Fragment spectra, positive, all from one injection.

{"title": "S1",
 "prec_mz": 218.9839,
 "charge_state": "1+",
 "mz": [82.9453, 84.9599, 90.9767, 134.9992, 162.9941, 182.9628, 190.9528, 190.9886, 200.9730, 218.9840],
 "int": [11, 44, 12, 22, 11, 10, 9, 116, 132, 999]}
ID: Reads as inorganic or metal-containing ion. RT 0.6 min.

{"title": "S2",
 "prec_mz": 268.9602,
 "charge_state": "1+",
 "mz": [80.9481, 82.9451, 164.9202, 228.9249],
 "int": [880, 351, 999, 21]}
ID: Reads as inorganic or metal-containing ion. RT 0.6 min.

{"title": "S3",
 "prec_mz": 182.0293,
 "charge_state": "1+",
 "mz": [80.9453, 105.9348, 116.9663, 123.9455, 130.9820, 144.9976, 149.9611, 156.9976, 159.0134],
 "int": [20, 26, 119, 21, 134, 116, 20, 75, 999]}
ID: Reads as inorganic or metal-containing ion. This scan alone may not settle the call. RT 0.8 min.

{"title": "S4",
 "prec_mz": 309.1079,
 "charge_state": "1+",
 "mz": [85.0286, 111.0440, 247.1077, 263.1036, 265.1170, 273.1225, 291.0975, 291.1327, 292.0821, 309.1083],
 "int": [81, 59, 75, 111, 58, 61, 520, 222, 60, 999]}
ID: Ion C14H17N2O6+, likely [M+H]+ of C14H16N2O6; structure open. RT 0.9 min.
Fragment ions: 85.0286 C4H5O2+; 111.0440 C6H7O2+; 247.1077 C13H15N2O3+; 263.1036 C13H15N2O4+; 291.0975 C14H15N2O5+; 292.0821 C14H14NO6+; 309.1083 C14H17N2O6+ (precursor)

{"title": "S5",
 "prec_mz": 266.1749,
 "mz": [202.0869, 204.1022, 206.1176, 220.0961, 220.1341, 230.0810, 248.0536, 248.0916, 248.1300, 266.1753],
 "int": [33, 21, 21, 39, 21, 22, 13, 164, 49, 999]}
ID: Ion formula probably C15H24NO3+. This scan alone may not settle the call. RT 1.0 min.

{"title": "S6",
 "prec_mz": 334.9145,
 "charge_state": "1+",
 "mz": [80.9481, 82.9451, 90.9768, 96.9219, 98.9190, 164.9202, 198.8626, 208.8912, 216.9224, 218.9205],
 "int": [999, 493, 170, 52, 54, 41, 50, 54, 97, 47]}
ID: Reads as inorganic or metal-containing ion. RT 0.6 min.

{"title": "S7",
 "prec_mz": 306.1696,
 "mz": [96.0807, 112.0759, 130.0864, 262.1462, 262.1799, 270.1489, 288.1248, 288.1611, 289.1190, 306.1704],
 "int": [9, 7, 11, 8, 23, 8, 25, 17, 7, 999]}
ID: The ion is C17H24NO4+. RT 0.7 min.
Structure candidates for C17H23NO4 [M+H]+, most likely first: CC1=CC(C2CCC3C4C(CCCN23)OC(=O)C4C)OC1=O (0.18); CCC1C2OC(=O)C(C)C2C2=CC(=O)N3CCCCC1C23O (0.16); CCC1C2=C3N(CCCC2)C(=O)CC3(O)C2C(C)C(=O)OC12 (0.04); not listed (0.62)
Fragment ions: 96.0807 C6H10N+; 112.0759 C6H10NO+; 130.0864 C6H12NO2+; 262.1799 C16H24NO2+; 270.1489 C17H20NO2+; 306.1704 C17H24NO4+ (precursor)

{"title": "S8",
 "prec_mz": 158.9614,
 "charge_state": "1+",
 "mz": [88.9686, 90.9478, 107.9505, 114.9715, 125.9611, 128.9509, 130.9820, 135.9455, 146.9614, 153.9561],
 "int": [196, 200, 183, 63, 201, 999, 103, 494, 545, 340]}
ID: Reads as inorganic or metal-containing ion. RT 0.8 min.

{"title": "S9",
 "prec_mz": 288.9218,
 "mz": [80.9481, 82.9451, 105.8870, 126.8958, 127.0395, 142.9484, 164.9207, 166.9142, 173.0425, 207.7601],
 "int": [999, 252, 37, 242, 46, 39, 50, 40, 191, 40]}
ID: Reads as inorganic or metal-containing ion. RT 0.6 min.

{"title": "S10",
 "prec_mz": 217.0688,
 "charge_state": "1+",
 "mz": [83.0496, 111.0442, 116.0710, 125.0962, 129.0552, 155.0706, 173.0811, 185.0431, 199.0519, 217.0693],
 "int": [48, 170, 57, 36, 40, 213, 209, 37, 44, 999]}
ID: Ion formula probably C7H14NaO6+. This scan alone may not settle the call. RT 0.9 min.

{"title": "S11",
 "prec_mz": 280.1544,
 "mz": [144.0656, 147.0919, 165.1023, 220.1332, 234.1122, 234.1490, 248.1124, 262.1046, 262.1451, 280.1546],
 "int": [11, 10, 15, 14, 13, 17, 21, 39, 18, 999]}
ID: Ion formula probably C15H22NO4+. This scan alone may not settle the call. RT 0.7 min.
Fragment ions: 144.0656 C6H10NO3+; 220.1332 C13H18NO2+; 234.1122 C13H16NO3+; 234.1490 C14H20NO2+; 262.1451 C15H20NO3+; 280.1546 C15H22NO4+ (precursor)

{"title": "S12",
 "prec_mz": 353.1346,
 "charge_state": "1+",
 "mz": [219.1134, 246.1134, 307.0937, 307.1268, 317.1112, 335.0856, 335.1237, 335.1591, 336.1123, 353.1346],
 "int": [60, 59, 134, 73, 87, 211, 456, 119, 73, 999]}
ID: Ion formula probably C16H21N2O7+. The call may need more than this one scan. RT 0.8 min.
Fragment ions: 219.1134 C12H15N2O2+; 246.1134 C14H16NO3+; 307.0937 C14H15N2O6+; 335.1237 C16H19N2O6+; 353.1346 C16H21N2O7+ (precursor)

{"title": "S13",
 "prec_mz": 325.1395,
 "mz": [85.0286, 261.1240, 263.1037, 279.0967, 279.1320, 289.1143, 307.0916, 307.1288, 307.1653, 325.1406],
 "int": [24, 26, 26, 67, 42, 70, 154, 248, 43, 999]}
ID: Ion C15H21N2O6+, likely [M+H]+ of C15H20N2O6; structure open. RT 0.8 min.

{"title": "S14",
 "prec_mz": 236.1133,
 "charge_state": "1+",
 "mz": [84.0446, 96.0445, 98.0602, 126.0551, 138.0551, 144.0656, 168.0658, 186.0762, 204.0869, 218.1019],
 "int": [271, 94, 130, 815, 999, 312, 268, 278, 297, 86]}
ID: Likely Methyl 2-acetamido-2-deoxy-glucopyranoside, COC1OC(CO)C(O)C(O)C1NC(C)=O or a close isomer (C9H17NO6, [M+H]+). Likely class: Organooxygen compounds. RT 0.9 min.
Fragment ions: 84.0446 C4H6NO+; 96.0445 C5H6NO+; 98.0602 C5H8NO+; 126.0551 C6H8NO2+; 138.0551 C7H8NO2+; 144.0656 C6H10NO3+; 168.0658 C8H10NO3+; 186.0762 C8H12NO4+; 204.0869 C8H14NO5+; 218.1019 C9H16NO5+

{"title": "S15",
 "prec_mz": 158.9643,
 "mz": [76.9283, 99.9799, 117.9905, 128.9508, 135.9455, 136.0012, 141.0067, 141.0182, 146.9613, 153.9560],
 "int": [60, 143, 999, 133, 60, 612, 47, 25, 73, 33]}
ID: Reads as inorganic or metal-containing ion. This scan alone may not settle the call. RT 0.6 min.

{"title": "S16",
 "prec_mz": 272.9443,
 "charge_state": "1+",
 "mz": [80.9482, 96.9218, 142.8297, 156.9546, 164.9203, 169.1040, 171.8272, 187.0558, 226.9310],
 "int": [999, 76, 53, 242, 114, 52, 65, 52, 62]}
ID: Reads as inorganic or metal-containing ion. RT 0.6 min.

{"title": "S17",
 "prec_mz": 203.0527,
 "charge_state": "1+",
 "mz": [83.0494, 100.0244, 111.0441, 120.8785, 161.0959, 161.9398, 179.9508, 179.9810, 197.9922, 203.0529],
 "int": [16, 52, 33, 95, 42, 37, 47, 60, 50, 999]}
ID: No confident formula. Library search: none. RT 0.6 min.

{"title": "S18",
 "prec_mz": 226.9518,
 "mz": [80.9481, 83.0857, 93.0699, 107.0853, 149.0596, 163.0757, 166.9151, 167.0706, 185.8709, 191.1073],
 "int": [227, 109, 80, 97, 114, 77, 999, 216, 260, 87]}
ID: Reads as inorganic or metal-containing ion. This scan alone may not settle the call. RT 0.6 min.

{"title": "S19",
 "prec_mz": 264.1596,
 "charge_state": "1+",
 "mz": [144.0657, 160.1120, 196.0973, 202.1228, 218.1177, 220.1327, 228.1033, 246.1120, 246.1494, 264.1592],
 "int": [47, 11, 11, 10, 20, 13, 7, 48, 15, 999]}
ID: The ion is C15H22NO3+. RT 0.7 min.
Fragment ions: 144.0657 C6H10NO3+; 160.1120 C11H14N+; 196.0973 C10H14NO3+; 202.1228 C13H16NO+; 218.1177 C13H16NO2+; 220.1327 C13H18NO2+; 246.1494 C15H20NO2+; 264.1592 C15H22NO3+ (precursor)

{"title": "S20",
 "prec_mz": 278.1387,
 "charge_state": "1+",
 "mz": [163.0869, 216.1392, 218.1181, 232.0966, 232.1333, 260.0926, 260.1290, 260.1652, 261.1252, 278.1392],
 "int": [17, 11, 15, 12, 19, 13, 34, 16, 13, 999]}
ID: Ion formula probably C15H20NO4+. RT 0.7 min.
Fragment ions: 216.1392 C14H18NO+; 218.1181 C13H16NO2+; 232.0966 C13H14NO3+; 232.1333 C14H18NO2+; 260.1290 C15H18NO3+; 278.1392 C15H20NO4+ (precursor)

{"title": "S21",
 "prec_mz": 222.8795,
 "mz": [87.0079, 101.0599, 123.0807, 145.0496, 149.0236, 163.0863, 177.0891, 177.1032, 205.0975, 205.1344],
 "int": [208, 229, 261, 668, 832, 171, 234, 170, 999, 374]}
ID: No confident formula. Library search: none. RT 0.7 min.

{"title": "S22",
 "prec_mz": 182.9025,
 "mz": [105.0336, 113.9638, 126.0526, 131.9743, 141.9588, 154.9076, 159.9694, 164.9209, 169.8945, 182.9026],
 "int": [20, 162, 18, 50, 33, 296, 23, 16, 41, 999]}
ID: Reads as inorganic or metal-containing ion. RT 0.6 min.

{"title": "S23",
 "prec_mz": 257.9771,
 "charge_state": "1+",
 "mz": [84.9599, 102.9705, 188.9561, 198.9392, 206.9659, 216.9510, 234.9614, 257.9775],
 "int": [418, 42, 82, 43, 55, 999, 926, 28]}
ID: Reads as inorganic or metal-containing ion. RT 0.6 min.

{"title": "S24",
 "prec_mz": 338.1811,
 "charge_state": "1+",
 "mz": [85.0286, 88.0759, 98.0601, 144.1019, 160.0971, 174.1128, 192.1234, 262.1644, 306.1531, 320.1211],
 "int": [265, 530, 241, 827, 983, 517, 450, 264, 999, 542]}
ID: Ion C14H28NO8+, likely [M+H]+ of C14H27NO8; structure open. RT 0.9 min.
Fragment ions: 85.0286 C4H5O2+; 88.0759 C4H10NO+; 98.0601 C5H8NO+; 144.1019 C7H14NO2+; 160.0971 C7H14NO3+; 174.1128 C8H16NO3+; 192.1234 C8H18NO4+; 262.1644 C12H24NO5+

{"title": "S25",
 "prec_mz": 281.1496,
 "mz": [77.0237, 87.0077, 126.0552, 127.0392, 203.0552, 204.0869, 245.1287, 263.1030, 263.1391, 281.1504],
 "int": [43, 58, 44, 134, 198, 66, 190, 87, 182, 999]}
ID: Ion formula probably C14H21N2O4+. This scan alone may not settle the call. RT 0.9 min.
Fragment ions: 77.0237 C2H5O3+; 87.0077 C3H3O3+; 126.0552 C6H8NO2+; 127.0392 C6H7O3+; 245.1287 C14H17N2O2+; 263.1391 C14H19N2O3+; 281.1504 C14H21N2O4+ (precursor)

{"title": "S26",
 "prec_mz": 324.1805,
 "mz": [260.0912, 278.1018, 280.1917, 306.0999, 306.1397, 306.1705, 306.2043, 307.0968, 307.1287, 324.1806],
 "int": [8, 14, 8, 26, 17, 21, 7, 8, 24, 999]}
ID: Ion formula probably C17H26NO5+. RT 0.8 min.

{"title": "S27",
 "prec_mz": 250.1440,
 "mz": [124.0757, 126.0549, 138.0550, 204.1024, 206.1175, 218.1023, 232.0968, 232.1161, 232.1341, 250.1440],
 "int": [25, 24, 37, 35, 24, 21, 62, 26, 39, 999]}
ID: The ion is C14H20NO3+. RT 0.7 min.
Fragment ions: 124.0757 C7H10NO+; 126.0549 C6H8NO2+; 138.0550 C7H8NO2+; 204.1024 C12H14NO2+; 206.1175 C12H16NO2+; 232.1341 C14H18NO2+; 250.1440 C14H20NO3+ (precursor)

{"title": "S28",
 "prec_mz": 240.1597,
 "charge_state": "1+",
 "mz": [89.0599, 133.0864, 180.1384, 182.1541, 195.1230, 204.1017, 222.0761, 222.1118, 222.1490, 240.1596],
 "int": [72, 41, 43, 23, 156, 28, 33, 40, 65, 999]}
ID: Ion formula probably C13H22NO3+. RT 0.8 min.

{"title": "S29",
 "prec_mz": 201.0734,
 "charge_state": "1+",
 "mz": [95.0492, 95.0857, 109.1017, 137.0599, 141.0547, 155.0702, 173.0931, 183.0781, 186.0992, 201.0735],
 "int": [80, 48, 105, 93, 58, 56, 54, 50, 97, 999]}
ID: Ion C7H14NaO5+, likely [M+Na]+ of C7H14O5; structure open. RT 0.9 min.

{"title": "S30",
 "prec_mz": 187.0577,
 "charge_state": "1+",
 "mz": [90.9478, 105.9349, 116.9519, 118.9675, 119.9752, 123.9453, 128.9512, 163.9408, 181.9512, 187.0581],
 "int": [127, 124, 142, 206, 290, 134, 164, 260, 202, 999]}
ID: Ion formula probably C6H12NaO5+. This scan alone may not settle the call. Some main peaks are unassigned, so the spectrum may be mixed. RT 0.8 min.

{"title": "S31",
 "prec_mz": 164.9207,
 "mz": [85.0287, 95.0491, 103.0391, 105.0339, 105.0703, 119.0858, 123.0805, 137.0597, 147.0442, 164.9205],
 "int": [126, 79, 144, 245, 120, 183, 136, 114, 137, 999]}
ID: No confident formula. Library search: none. RT 0.6 min.

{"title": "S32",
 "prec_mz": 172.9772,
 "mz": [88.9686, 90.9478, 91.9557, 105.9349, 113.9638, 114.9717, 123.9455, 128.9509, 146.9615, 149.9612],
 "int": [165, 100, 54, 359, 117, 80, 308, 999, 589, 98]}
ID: Reads as inorganic or metal-containing ion. RT 0.8 min.

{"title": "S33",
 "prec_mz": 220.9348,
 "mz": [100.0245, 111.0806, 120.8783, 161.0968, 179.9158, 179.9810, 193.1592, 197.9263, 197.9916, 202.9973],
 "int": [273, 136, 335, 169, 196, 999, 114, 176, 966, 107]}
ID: Reads as inorganic or metal-containing ion. This scan alone may not settle the call. RT 0.6 min.

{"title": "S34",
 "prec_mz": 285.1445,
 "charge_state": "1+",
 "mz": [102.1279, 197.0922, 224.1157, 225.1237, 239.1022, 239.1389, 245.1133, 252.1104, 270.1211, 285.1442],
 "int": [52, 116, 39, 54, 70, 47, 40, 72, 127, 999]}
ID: Likely Palythene, CC=CNC1=C(OC)C(=NCC(=O)O)CC(O)(CO)C1 (C13H20N2O5, [M+H]+). Likely class: Carboxylic acids and derivatives. RT 0.7 min.
Structure candidates for C13H20N2O5 [M+H]+, most likely first: Palythene, CC=CNC1=C(OC)C(=NCC(=O)O)CC(O)(CO)C1 (0.74); not listed (0.26)
Fragment ions: 102.1279 C6H16N+; 197.0922 C9H13N2O3+; 224.1157 C11H16N2O3+•; 225.1237 C11H17N2O3+ from *N=C1CC(O)(CO)CC(NC=CC)=C1OC; 239.1022 C11H15N2O4+; 239.1389 C12H19N2O3+; 245.1133 C10H17N2O5+; 252.1104 C12H16N2O4+•; 270.1211 C12H18N2O5+•; 285.1442 C13H21N2O5+ (precursor)

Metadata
Source given for the study: environmental samples
Instrument: Q-Exactive
Preparation in this study: Dissolved organic matter extracts analysed by untargeted LC-MS/MS on a Q-Exactive instrument.
Material: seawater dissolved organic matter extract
Method: Q-Exactive LC-MS/MS
Dataset: DOM Scripps Pier - 02162016
